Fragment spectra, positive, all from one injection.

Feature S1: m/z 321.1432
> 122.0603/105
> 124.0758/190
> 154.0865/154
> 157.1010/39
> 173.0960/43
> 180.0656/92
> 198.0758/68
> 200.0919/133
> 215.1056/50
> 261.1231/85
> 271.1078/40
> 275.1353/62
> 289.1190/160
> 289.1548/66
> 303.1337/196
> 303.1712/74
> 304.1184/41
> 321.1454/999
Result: Best ion formula, uncertain: C16H21N2O5+. This scan alone may not settle the call. Estimated probability 0.85. Retention time: 2.9 min.
Peak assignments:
321.1454 C16H21N2O5+ precursor
304.1184 C16H18NO5+ loss of NH3
303.1337 C16H19N2O4+ loss of H2O
289.1190 C15H17N2O4+ loss of CH4O
271.1078 C15H15N2O3+ loss of CH6O2
261.1231 C14H17N2O3+ loss of C2H4O2
200.0919 C9H14NO4+ loss of C7H7NO
198.0758 C9H12NO4+ loss of C7H9NO
180.0656 C9H10NO3+ loss of C7H11NO2
173.0960 C12H13O+ loss of C4H8N2O4
157.1010 C12H13+ loss of C4H8N2O5
154.0865 C8H12NO2+ loss of C8H9NO3
124.0758 C7H10NO+ loss of C9H11NO4
122.0603 C7H8NO+ loss of C9H13NO4
Possible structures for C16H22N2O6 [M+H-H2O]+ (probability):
Pyriferine b, C=C1CCC(OC)C(=O)C1=C(O)C1(C)NC(=O)CCC(N)C(=O)O1 0.10
not listed 0.90

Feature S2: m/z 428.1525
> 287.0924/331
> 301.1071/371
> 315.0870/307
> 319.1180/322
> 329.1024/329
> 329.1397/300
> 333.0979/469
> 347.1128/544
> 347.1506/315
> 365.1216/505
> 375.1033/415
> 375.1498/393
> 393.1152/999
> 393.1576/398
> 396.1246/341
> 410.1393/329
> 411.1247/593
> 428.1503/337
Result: Ion formula C19H26NO10+; adduct and structure open. Estimated probability 0.99. Retention time: 2.9 min.
Peak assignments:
428.1503 C19H26NO10+ precursor
365.1216 C18H21O8+ loss of CH5NO2
347.1128 C18H19O7+ loss of CH7NO3
333.0979 C17H17O7+ loss of C2H9NO3
329.1024 C18H17O6+ loss of CH9NO4
319.1180 C17H19O6+ loss of C2H7NO4
315.0870 C17H15O6+ loss of C2H11NO4
301.1071 C17H17O5+ loss of C2H9NO5
287.0924 C16H15O5+ loss of C3H11NO5

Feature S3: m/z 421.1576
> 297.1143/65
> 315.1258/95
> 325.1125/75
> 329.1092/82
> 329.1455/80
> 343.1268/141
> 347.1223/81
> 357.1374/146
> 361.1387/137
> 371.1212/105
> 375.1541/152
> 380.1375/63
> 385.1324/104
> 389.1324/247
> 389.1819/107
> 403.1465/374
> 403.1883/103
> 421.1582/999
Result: Precursor loses H2O to 403.1465, CH4O to 389.1324. Candidate ion formulas, none certain: C24H25N2O3S+ (score 0.74, explains 74%). If right, neutral C24H24N2O3S, [M+H]+. Under C24H25N2O3S+: assigned ions: 403.1465 C24H23N2O2S+, 389.1324 C23H21N2O2S+, 375.1541 C23H23N2OS+, 371.1212 C23H19N2OS+, 361.1387 C22H21N2OS+, 347.1223 C21H19N2OS+, 343.1268 C22H19N2S+. Retention time: 2.9 min.

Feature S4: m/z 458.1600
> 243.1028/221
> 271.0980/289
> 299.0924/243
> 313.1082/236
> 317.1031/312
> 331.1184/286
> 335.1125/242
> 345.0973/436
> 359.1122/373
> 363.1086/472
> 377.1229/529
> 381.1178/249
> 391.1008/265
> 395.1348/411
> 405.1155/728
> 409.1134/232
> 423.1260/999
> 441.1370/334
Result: Unassigned. Retention time: 2.9 min.

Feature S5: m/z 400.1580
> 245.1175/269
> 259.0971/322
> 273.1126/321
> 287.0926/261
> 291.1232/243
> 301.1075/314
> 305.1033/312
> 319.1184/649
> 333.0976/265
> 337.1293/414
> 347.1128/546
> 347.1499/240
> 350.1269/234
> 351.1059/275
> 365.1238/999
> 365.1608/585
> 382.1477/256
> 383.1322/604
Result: Precursor loses NH3 to 383.1322, H2O to 382.1477. Retention time: 2.9 min.

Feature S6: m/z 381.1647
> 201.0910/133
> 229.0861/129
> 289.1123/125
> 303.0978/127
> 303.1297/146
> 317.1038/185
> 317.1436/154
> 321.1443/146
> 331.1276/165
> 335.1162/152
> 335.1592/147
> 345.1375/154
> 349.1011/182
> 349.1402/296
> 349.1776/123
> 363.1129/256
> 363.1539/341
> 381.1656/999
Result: Best ion formula, uncertain: C18H25N2O7+. Another ion of the same compound would help confirm this. Estimated probability 0.67. Retention time: 3.0 min.
Peak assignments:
381.1656 C18H25N2O7+ precursor
363.1539 C18H23N2O6+ loss of H2O
349.1402 C17H21N2O6+ loss of CH4O
335.1592 C17H23N2O5+ loss of CH2O2
331.1276 C17H19N2O5+ loss of CH6O2
321.1443 C16H21N2O5+ loss of C2H4O2
317.1038 C17H17O6+ loss of CH8N2O
303.0978 C15H15N2O5+ loss of C3H10O2
229.0861 C14H13O3+ loss of C4H12N2O4
201.0910 C13H13O2+ loss of C5H12N2O5

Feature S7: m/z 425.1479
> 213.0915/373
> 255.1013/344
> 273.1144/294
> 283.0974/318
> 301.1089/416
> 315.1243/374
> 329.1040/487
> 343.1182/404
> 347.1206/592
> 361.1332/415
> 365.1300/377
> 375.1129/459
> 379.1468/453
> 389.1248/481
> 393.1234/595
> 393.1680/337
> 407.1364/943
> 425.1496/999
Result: Precursor loses H2O to 407.1364, CH2O2 + H2O to 361.1332. Retention time: 3.0 min.

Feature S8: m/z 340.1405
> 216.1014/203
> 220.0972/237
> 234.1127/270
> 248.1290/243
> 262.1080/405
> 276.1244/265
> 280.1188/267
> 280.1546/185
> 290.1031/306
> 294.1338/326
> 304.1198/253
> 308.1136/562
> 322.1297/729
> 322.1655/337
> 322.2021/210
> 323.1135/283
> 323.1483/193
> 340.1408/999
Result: Likely formula C16H21NO7 ([M+H]+, ion C16H22NO7+). Estimated probability 0.70. Retention time: 3.0 min.
Peak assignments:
340.1408 C16H22NO7+ precursor
323.1135 C16H19O7+ loss of NH3
322.1297 C16H20NO6+ loss of H2O
308.1136 C15H18NO6+ loss of CH4O
294.1338 C15H20NO5+ loss of CH2O2
290.1031 C15H16NO5+ loss of CH6O2
280.1188 C14H18NO5+ loss of C2H4O2
276.1244 C15H18NO4+ loss of CH2O2 + H2O
262.1080 C14H16NO4+ loss of C2H6O3
248.1290 C14H18NO3+ loss of C2H4O4
234.1127 C13H16NO3+ loss of C3H6O4
220.0972 C12H14NO3+ loss of C4H8O4
216.1014 C13H14NO2+ loss of C3H8O5

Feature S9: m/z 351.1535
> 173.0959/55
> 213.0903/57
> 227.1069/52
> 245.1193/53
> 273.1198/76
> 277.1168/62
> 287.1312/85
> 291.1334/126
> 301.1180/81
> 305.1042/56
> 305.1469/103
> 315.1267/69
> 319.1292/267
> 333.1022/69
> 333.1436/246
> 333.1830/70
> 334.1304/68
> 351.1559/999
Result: Precursor loses H2O to 333.1436, C2H4O2 to 291.1334. Candidate ion formulas, none certain: C17H23N2O6+ (score 0.67, explains 59%). If right, neutral C17H22N2O6, [M+H]+. Under C17H23N2O6+: fragments: 334.1304 C17H20NO6+, 333.1436 C17H21N2O5+, 319.1292 C16H19N2O5+, 301.1180 C16H17N2O4+, 291.1334 C15H19N2O4+, 227.1069 C15H15O2+, 213.0903 C14H13O2+, 173.0959 C12H13O+. Retention time: 3.0 min.

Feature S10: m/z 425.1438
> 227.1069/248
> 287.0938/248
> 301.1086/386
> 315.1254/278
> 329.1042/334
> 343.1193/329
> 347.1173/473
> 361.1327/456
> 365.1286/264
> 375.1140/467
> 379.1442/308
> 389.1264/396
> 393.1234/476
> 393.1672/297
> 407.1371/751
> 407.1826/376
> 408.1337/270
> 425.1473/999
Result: Best ion formula, uncertain: C20H25O10+. Retention time: 3.0 min.

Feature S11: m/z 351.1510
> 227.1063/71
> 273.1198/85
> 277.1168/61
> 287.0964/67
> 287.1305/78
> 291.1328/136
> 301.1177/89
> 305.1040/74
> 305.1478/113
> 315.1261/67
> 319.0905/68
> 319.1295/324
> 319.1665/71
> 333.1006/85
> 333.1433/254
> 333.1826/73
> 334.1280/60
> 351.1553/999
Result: Reads as calcium adduct ion (CaC12H29N3O4S+). Estimated probability 0.58. Retention time: 3.0 min.

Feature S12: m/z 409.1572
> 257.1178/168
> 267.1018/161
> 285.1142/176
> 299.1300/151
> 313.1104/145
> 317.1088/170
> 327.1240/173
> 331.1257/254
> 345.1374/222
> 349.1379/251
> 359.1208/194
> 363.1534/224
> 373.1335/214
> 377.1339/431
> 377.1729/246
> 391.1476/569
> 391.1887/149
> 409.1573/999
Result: Precursor loses H2O to 391.1476. Candidate ion formulas, none certain: C23H25N2O3S+ (score 0.29, explains 81%). Retention time: 3.0 min.

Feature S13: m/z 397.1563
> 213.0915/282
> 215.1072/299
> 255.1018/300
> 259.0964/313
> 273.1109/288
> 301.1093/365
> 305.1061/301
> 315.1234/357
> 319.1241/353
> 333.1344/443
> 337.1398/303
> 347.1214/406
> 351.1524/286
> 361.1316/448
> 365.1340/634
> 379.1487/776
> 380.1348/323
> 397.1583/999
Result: Reads as calcium adduct ion (CaC15H32NO6Cl+). Estimated probability 0.68. Retention time: 3.0 min.

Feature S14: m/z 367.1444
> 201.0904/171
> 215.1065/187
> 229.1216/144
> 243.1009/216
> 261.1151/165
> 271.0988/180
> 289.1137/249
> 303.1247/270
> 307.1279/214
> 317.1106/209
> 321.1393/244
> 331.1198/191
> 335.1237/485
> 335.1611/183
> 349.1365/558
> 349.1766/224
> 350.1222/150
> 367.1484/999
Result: Best ion formula, uncertain: C21H20FN2O3+. This scan alone may not settle the call. Estimated probability 0.70. Retention time: 3.0 min.
Peak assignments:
367.1484 C21H20FN2O3+ precursor
349.1365 C21H18FN2O2+ loss of H2O
331.1198 C21H17NO3+•
321.1393 C20H18FN2O+ loss of CH2O2
303.1247 C20H17NO2+•
289.1137 C19H14FN2+ loss of C2H6O3
271.0988 C19H13NO+•
243.1009 C15H15O3+ loss of C6H5FN2
229.1216 C15H17O2+ loss of C6H3FN2O
215.1065 C14H15O2+ loss of C7H5FN2O
201.0904 C13H13O2+ loss of C8H7FN2O

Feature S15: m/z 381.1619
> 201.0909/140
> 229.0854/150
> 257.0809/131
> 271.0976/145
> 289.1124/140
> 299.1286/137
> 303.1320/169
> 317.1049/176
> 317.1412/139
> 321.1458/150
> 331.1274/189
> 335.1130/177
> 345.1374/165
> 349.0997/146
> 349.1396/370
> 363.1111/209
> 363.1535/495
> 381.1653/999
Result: Reads as calcium adduct ion (CaC15H33O6S+). Estimated probability 0.62. Retention time: 3.0 min.

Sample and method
Source given for the study: environmental samples
Mass spectrometer: Q Exactive
Setting: Station M
Extract: solid phase extraction (PPL), methanol
Material: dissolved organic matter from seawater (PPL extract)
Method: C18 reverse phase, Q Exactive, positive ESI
Data set: Lab ETNP 2017 and 2018
